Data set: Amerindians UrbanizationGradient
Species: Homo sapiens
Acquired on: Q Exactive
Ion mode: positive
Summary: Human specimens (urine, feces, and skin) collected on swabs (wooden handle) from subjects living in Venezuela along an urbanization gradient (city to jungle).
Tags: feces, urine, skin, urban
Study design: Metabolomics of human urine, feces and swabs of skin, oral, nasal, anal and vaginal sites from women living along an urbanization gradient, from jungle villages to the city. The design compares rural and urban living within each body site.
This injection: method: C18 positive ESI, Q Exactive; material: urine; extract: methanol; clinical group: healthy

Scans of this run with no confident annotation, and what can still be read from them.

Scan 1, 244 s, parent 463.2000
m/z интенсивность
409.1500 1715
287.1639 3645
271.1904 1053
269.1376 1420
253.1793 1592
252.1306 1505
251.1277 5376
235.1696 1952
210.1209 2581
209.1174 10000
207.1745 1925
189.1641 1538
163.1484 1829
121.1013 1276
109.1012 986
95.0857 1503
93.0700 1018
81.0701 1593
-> Low-mass fragments fit 163.1484 C12H19+, 121.1013 C9H13+, 109.1012 C8H13+, 95.0857 C7H11+, 93.0700 C7H9+, 81.0701 C6H9+. Formula: undetermined. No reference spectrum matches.

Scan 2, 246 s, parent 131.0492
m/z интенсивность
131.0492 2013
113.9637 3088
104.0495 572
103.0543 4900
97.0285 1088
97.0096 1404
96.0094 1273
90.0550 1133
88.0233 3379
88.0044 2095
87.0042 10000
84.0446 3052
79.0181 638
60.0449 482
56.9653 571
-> The ion is C9H7O+. Possibly formed in the source. Some main peaks are unassigned, so the spectrum may be mixed.

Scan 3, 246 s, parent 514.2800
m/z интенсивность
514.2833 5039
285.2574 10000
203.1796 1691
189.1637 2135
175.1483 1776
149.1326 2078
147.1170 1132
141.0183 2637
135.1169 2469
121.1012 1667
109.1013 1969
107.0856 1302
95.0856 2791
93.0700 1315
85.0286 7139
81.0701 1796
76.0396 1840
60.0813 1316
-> Tentative formulas, best first: C29H40NO7+ 0.76. Under C29H40NO7+: assigned ions: 285.2574 C21H33+, 203.1796 C15H23+, 189.1637 C14H21+, 175.1483 C13H19+, 149.1326 C11H17+, 147.1170 C11H15+, 141.0183 C6H5O4+, 135.1169 C10H15+, 121.1012 C9H13+, 109.1013 C8H13+, 107.0856 C8H11+, 95.0856 C7H11+, 93.0700 C7H9+, 85.0286 C4H5O2+, 81.0701 C6H9+. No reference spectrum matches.
